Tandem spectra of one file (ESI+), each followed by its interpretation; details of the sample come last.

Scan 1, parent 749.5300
577.5183=1000, 579.5348=833 [C37H71O4+], 580.5386=499, 170.0578=445 [C8H10O4+•], 578.5223=437, 95.0862=365 [C7H11+], 576.5077=299, 83.0862=275 [C6H11+], 109.1016=274 [C8H13+], 72.0816=270,
81.0706=263 [C6H9+], 97.1018=241 [C7H13+], 71.0864=216 [C5H11+], 57.0708=193 [C4H9+], 239.2366=181, 184.0733=174 [C9H12O4+•], 123.1171=163 [C9H15+], 85.1020=162 [C6H13+], 265.2525=130 [C18H33O+], 69.0707=129 [C5H9+],
581.5399=121, 67.0550=106 [C5H7+], 111.1169=98 [C8H15+], 135.1169=97 [C10H15+], 137.1328=95 [C10H17+], 121.1018=90 [C9H13+], 575.5051=84 [C37H67O4+], 69.0456=80
Interpretation: Ion formula probably C40H78O10P+. It comes off at 1058 s.

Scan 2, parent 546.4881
546.4885=1000 [C35H64NO3+ (precursor)], 528.4775=103 [C35H62NO2+ (loss of H2O)], 529.4823=40, 195.0029=34, 89.0603=18, 87.0447=16 [C4H7O2+], 312.3626=15 [C21H46N+], 60.0453=15 [C2H6NO+], 57.0708=13 [C4H9+], 133.0861=12,
109.1017=12 [C8H13+], 131.0703=11 [C6H11O3+], 95.0862=11 [C7H11+], 71.0863=10 [C5H11+], 101.0716=10, 97.1020=10 [C7H13+], 353.3069=9 [C22H41O3+], 103.0396=9 [C4H7O3+], 83.0861=9 [C6H11+], 81.0706=8 [C6H9+],
267.1226=8, 88.0764=8 [C4H10NO+], 256.3015=7 [C17H38N+], 92.0408=6
Interpretation: Ion formula probably C35H64NO3+. It comes off at 1045 s.

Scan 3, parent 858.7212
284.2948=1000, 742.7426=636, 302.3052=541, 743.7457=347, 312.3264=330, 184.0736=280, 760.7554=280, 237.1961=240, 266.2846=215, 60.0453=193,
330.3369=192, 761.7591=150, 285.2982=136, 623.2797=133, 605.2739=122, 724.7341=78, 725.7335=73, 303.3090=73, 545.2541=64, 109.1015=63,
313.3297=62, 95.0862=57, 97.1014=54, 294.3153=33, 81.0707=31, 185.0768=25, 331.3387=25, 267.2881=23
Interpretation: Low-mass fragments fit 109.1015 C8H13+, 97.1014 C7H13+, 95.0862 C7H11+, 60.0453 C2H6NO+. It comes off at 1039 s.

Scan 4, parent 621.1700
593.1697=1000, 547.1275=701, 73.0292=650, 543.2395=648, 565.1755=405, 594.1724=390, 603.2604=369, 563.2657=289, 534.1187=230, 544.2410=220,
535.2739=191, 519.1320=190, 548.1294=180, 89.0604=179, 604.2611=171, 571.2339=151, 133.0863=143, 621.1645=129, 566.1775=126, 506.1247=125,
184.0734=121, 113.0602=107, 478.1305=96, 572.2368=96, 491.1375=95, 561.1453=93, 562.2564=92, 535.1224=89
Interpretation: Low-mass fragments fit 113.0602 C6H9O2+, 89.0604 C4H9O2+, 73.0292 C3H5O2+. Often a marker: 89.0604 (polyethylene glycol unit); isomers are possible. It comes off at 1061 s.

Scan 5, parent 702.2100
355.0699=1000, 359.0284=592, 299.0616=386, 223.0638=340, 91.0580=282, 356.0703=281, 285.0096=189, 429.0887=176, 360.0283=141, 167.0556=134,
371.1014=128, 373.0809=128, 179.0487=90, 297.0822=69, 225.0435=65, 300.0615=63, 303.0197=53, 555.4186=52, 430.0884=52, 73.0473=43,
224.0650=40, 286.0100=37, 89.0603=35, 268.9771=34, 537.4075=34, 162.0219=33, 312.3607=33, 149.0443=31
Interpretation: Likely siloxane background ion. It comes off at 1045 s.

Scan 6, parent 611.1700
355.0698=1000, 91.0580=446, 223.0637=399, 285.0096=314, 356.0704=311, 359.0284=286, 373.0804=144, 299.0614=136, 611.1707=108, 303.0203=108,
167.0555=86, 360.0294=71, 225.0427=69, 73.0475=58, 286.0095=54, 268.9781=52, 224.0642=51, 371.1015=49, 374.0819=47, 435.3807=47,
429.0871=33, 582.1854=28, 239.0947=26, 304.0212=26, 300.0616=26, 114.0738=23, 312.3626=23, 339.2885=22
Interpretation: Likely siloxane background ion. It comes off at 1058 s.

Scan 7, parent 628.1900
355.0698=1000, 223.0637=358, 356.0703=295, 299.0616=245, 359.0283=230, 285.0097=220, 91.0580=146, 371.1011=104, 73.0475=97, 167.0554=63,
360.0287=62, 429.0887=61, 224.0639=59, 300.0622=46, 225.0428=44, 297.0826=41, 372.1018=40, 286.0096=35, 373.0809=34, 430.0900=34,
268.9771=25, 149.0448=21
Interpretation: Likely siloxane background ion. It comes off at 1040 s.

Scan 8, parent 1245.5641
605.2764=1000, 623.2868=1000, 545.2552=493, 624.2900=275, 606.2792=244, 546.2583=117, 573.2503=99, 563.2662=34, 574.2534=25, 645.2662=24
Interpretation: Ion formula probably C72H77N8O12+. Some main peaks are unassigned, so the spectrum may be mixed. It comes off at 1043 s.

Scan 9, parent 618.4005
323.1852=1000 [C18H27O5+], 267.1227=946 [C14H19O5+], 415.1750=464, 471.2377=309, 527.3007=295, 324.1887=173, 433.1857=146 [C23H29O8+], 416.1783=122, 268.1259=116, 528.3045=100,
472.2413=87, 434.1896=35, 149.0597=34, 163.1114=32, 83.0499=27, 219.1740=24, 379.2475=22, 583.3682=21
Interpretation: C35H56NO8+; most likely C35H52O8 as [M+NH4]+. No structure assigned. It comes off at 1047 s.
Structure candidates for C35H52O8 [M+NH4]+, most likely first: CC(C)(C)c1cc(CCC(=O)OCC(CO)(CO)COC(=O)CCc2cc(C(C)(C)C)c(O)c(C(C)(C)C)c2)ccc1O (in silico) 0.16 | not listed 0.84

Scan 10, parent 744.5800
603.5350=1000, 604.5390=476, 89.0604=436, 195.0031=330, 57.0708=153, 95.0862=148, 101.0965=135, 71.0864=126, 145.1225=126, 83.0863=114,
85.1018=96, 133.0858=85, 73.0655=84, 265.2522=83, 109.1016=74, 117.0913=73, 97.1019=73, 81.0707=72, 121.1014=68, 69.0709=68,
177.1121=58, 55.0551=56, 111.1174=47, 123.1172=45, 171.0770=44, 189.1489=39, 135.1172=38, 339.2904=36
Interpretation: Low-mass fragments fit 121.1014 C9H13+, 109.1016 C8H13+, 101.0965 C6H13O+, 97.1019 C7H13+, 95.0862 C7H11+, 89.0604 C4H9O2+, 85.1018 C6H13+, 83.0863 C6H11+, 81.0707 C6H9+, 73.0655 C4H9O+, 71.0864 C5H11+, 69.0709 C5H9+, 57.0708 C4H9+, 55.0551 C4H7+. Often a marker: 89.0604 (polyethylene glycol unit); isomers are possible. It comes off at 1056 s.

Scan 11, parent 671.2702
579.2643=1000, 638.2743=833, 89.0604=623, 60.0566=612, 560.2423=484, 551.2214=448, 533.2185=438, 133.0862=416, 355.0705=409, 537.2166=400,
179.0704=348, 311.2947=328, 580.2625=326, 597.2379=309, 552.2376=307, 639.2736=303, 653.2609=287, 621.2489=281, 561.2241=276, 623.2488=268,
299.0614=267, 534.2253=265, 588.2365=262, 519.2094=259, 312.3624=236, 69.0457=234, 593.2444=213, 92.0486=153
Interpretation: Losses from the precursor: H2O to 653.2609. Low-mass fragments fit 89.0604 C4H9O2+, 69.0457 C3H5N2+. Often a marker: 89.0604 (polyethylene glycol unit); isomers are possible. It comes off at 1053 s.

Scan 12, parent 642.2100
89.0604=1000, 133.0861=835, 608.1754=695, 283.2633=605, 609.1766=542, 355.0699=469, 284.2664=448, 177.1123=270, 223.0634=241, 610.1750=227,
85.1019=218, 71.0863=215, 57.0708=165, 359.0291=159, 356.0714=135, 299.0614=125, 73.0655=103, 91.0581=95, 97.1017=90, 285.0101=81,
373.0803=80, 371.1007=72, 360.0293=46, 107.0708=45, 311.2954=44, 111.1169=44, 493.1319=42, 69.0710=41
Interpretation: Low-mass fragments fit 97.1017 C7H13+, 89.0604 C4H9O2+, 85.1019 C6H13+, 73.0655 C4H9O+, 71.0863 C5H11+, 57.0708 C4H9+. Often a marker: 89.0604 (polyethylene glycol unit); isomers are possible. It comes off at 1053 s.

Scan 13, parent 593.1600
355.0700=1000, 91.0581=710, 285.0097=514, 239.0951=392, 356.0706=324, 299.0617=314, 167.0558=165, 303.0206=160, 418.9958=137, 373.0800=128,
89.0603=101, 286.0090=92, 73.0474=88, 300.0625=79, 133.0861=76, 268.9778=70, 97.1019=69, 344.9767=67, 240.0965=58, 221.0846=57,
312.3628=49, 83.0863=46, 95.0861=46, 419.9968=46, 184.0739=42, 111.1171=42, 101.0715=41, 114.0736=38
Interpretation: Likely siloxane background ion. It comes off at 1056 s.

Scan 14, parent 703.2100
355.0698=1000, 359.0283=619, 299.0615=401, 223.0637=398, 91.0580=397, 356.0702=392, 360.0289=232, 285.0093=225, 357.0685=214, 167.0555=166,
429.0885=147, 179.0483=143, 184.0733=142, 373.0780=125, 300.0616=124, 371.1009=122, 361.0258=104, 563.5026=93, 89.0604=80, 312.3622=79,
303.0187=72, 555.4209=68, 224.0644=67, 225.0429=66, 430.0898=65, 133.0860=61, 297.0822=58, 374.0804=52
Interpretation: Likely siloxane background ion. It comes off at 1056 s.

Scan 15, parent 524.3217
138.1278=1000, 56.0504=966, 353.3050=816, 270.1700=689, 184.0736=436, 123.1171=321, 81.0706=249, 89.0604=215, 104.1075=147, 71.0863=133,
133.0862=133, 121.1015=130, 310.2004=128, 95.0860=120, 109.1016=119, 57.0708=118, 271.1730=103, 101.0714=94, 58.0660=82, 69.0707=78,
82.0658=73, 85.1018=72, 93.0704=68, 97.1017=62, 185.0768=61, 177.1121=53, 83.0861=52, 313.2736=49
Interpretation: Candidate ion formulas, none certain: C28H46NO8+, score 0.76. Assuming C28H46NO8+: peaks explained: 353.3050 C22H41O3+, 313.2736 C19H37O3+, 270.1700 C14H24NO4+, 138.1278 C9H16N+, 123.1171 C9H15+, 121.1015 C9H13+, 109.1016 C8H13+, 104.1075 C5H14NO+, 97.1017 C7H13+, 95.0860 C7H11+, 93.0704 C7H9+, 85.1018 C6H13+, 83.0861 C6H11+, 82.0658 C5H8N+, 81.0706 C6H9+, 71.0863 C5H11+, 69.0707 C5H9+, 58.0660 C3H8N+, 57.0708 C4H9+, 56.0504 C3H6N+. It comes off at 1050 s.

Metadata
Source: Nostoc punctiforme
Mass spectrometer: Q Exactive
Preparation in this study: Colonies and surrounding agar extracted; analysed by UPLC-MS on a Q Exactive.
Run details: extract: colony and surrounding agar; strain: ATCC 29133 (PCC 73102); genotype: wild type
Title: Nostoc punctiforme ATCC 29133
Accession: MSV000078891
